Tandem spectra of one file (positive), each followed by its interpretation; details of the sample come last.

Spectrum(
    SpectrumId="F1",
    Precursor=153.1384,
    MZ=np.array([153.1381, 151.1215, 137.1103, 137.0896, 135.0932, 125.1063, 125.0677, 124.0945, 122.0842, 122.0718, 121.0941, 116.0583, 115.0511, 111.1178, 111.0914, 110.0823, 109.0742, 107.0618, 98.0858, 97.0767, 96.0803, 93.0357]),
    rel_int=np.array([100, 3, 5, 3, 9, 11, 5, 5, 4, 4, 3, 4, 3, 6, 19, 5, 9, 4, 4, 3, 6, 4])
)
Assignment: Ion formula C9H17N2+; adduct and structure open. It comes off at 12.2 min.

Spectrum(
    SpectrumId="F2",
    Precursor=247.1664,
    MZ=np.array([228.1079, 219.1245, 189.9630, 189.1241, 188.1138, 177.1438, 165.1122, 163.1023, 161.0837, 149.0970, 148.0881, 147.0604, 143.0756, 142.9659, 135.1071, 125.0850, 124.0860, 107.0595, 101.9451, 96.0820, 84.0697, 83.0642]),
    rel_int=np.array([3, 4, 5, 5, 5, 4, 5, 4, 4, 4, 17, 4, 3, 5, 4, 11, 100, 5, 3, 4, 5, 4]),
    annotation=["", "", "", "", "", "", "", "", "", "", "", "", "", "", "", "", "C6H10N3+", "C6H7N2+", "", "", "", ""]
)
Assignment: Tentative composition C12H19N6+. It comes off at 12.2 min.

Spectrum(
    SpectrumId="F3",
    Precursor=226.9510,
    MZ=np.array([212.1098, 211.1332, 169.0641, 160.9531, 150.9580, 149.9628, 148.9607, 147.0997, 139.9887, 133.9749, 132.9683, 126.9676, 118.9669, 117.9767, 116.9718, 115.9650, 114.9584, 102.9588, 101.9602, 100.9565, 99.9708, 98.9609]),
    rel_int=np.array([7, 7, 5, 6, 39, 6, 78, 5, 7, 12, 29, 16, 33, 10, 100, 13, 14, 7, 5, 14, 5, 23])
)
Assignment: Reads as inorganic or metal-containing ion. It comes off at 12.2 min.

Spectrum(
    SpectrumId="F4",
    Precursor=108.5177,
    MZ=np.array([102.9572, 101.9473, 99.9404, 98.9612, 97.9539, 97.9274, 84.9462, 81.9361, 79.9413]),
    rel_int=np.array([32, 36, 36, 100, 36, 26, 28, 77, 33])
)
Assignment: Reads as inorganic or metal-containing ion. It comes off at 12.2 min.

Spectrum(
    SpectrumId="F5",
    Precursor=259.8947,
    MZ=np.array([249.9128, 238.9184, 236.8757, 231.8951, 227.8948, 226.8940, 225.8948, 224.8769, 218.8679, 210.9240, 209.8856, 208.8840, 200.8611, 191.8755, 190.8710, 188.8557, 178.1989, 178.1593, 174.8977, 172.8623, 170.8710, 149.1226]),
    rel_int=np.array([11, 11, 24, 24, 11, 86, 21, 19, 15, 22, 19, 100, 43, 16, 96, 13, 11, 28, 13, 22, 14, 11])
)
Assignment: Reads as inorganic or metal-containing ion. It comes off at 12.2 min.

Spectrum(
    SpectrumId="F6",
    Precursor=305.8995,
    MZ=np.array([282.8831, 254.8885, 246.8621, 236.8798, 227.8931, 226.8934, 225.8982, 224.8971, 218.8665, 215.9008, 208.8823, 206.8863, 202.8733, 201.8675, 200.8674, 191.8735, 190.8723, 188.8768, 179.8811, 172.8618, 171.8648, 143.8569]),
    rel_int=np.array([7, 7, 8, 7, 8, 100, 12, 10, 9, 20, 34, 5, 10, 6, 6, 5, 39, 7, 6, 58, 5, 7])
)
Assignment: Reads as inorganic or metal-containing ion. It comes off at 12.3 min.

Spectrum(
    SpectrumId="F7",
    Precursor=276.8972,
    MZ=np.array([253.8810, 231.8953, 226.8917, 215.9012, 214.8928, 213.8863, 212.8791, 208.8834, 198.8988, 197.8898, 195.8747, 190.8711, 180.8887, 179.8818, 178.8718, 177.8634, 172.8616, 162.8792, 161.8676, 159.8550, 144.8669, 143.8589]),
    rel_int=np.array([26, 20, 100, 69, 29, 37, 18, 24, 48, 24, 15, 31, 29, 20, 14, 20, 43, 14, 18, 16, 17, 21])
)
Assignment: Reads as inorganic or metal-containing ion. It comes off at 12.4 min.

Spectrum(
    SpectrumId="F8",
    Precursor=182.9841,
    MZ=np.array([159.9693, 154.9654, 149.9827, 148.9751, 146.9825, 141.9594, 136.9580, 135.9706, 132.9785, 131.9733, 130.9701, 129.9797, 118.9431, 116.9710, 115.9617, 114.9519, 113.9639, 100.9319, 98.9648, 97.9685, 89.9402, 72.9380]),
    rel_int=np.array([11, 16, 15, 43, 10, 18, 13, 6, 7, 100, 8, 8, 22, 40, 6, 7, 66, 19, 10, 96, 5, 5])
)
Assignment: Reads as inorganic or metal-containing ion. It comes off at 12.4 min.

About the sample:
Sample origin: Homo sapiens
Acquired on: maXis
Method: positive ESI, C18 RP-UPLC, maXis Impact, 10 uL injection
Material: breast milk
Clinical group: healthy
Extract: methanol-water (4:1)
Repository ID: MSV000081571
